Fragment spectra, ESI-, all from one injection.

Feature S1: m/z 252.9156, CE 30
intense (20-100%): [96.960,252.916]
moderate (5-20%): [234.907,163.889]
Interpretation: Reads as inorganic or metal-containing ion. This scan alone may not settle the call. Estimated probability 0.78. Retention 0.7 min.

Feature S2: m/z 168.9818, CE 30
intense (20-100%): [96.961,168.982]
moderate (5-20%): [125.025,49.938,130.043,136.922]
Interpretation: C3H5O6S-; most likely C3H6O6S as [M-H]-. No structure assigned. Class: Organic sulfuric acids and derivatives. Estimated probability 0.88. Retention 0.7 min.
Structure candidates for C3H6O6S [M-H]-, most likely first: Glycerone sulfate, O=C(CO)COS(=O)(=O)O: 26%; 3-sulfooxypropanoic acid, O=C(O)CCOS(=O)(=O)O: 4%; none of these: 70%
Peaks: 96.961 = HO4S- (C3H4O2 lost); 168.982 = C3H5O6S- precursor

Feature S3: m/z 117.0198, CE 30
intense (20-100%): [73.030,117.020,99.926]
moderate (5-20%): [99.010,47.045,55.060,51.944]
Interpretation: [M-H]- of C4H6O4, probably Succinic acid, O=C(O)CCC(=O)O. Estimated probability 0.74. The spectrum may be mixed. Retention 0.7 min.
Structure candidates for C4H6O4 [M-H]-, most likely first: Succinic acid, O=C(O)CCC(=O)O: 74%; none of these: 26%
Peaks: 73.030 = C3H5O2- (CO2 lost); 99.010 = C4H3O3- (H2O lost); 117.020 = C4H5O4- precursor

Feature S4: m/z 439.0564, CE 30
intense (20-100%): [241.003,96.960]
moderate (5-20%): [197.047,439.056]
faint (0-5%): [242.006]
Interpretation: C15H19O13S-; most likely C15H20O13S as [M-H]-. No structure assigned. Estimated probability 0.90. Retention 0.7 min.
Structure candidates for C15H20O13S [M-H]-, most likely first: COC(=O)c1cc(O)c(OC2OC(CO)C(O)C(O)C2OS(=O)(=O)O)c(OC)c1 (in silico): 10%; none of these: 90%
Peaks: 96.960 = HO4S-; 197.047 = C9H9O5-; 241.003 = C6H9O8S- (C9H10O5 lost); 439.056 = C15H19O13S- precursor

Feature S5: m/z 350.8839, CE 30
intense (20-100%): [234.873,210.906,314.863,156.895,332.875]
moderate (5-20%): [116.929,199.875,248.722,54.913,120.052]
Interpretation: Reads as inorganic or metal-containing ion. Estimated probability 0.65. Retention 0.7 min.

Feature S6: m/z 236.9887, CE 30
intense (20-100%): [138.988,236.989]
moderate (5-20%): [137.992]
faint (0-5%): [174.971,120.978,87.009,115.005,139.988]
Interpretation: Reads as inorganic or metal-containing ion. Estimated probability 0.80. Retention 0.7 min.

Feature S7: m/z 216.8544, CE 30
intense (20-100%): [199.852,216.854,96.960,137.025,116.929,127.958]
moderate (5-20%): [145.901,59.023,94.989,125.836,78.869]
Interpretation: Reads as inorganic or metal-containing ion. Estimated probability 0.80. Retention 0.7 min.

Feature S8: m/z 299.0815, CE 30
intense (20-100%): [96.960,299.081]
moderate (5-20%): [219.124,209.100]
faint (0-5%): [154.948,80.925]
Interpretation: Tentative composition C10H19O8S-. Estimated probability 0.90. Retention 0.7 min.
Peaks: 96.960 = HO4S-; 219.124 = C10H19O5- (SO3 lost); 299.081 = C10H19O8S- precursor

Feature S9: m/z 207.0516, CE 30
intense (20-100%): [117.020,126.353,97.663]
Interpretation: Ion formula C7H11O7-; adduct and structure open. This scan alone may not settle the call. Much of the strong signal is not assigned to this ion. Retention 0.7 min.

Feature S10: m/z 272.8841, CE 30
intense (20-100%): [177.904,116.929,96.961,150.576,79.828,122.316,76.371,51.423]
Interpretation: Reads as inorganic or metal-containing ion. This scan alone may not settle the call. Estimated probability 0.78. Retention 0.7 min.

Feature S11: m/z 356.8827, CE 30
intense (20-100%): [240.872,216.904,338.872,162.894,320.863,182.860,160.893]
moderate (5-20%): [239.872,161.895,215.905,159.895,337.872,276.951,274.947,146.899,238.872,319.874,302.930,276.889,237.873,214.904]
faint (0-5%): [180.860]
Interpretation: Reads as inorganic or metal-containing ion. Estimated probability 0.80. Retention 0.7 min.

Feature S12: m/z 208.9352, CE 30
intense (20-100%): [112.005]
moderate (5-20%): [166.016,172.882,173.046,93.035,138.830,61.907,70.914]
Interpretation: Tentative composition C5H3Cl2N2OS-. This scan alone may not settle the call. Much of the strong signal is not assigned to this ion. Retention 0.7 min.

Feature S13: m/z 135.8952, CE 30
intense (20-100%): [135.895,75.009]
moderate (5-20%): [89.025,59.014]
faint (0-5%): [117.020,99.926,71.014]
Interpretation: No annotation. Retention 0.7 min.

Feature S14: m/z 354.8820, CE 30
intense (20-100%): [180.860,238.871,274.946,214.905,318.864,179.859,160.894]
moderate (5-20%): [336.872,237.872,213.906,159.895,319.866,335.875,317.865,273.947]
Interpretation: Reads as inorganic or metal-containing ion. Estimated probability 0.65. Retention 0.7 min.

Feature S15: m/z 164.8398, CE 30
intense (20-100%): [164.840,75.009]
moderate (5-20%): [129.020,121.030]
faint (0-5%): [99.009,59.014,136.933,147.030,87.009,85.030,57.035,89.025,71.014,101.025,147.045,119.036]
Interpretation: No annotation. Retention 0.7 min.

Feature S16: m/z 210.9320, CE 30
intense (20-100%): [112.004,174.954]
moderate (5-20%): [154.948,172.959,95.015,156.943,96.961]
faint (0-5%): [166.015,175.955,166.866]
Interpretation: Reads as inorganic or metal-containing ion. Estimated probability 0.65. Retention 0.7 min.

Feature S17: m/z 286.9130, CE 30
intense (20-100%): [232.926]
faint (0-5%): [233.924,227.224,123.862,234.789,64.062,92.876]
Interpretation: Reads as inorganic or metal-containing ion. Estimated probability 0.65. Retention 0.7 min.

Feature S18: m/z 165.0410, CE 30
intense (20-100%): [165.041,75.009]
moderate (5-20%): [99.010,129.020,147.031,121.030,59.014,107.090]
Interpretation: [M-H]- of C5H10O6, probably Xylonic acid, O=C(O)C(O)C(O)C(O)CO. Class: Organooxygen compounds. Estimated probability 0.76. The spectrum may be mixed. Retention 0.7 min.
Structure candidates for C5H10O6 [M-H]-, most likely first: Xylonic acid, O=C(O)C(O)C(O)C(O)CO: 76%; none of these: 24%
Peaks: 59.014 = C2H3O2- acetate or sugar cross-ring ion; 75.009 = C2H3O3- (C3H6O3 lost); 99.010 = C4H3O3- (CH6O3 lost); 129.020 = C5H5O4- (2 H2O lost); 147.031 = C5H7O5- (H2O lost); 165.041 = C5H9O6- precursor

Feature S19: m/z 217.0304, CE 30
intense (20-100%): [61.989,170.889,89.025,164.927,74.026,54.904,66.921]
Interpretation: Tentative composition C5H12O7P-. What was isolated is the M+2 isotope of that ion. Retention 0.8 min.

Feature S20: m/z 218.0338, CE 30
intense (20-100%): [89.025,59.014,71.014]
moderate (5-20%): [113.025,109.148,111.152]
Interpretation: Tentative formulas, best first: C6H9N3O4P- 0.16. Retention 0.8 min.

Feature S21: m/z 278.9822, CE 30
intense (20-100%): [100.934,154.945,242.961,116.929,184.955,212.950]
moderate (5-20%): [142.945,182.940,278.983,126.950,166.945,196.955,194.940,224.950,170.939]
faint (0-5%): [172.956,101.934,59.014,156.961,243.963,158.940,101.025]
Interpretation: Reads as inorganic or metal-containing ion. Estimated probability 0.80. Retention 0.8 min.

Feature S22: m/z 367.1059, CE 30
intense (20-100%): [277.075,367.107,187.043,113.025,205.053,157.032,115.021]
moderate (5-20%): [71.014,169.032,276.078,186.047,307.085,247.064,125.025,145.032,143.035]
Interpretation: Neutral losses: C2H4O2 to 307.085, C6H10O5 to 205.053, C6H12O6 to 187.043. Retention 0.8 min.

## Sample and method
Acquired on: Thermo Orbitrap Exploris 120
Group: thermophile
Method: negative ion mode
Strain: isolate BR2
Material: sterilized milk culture
Treatment: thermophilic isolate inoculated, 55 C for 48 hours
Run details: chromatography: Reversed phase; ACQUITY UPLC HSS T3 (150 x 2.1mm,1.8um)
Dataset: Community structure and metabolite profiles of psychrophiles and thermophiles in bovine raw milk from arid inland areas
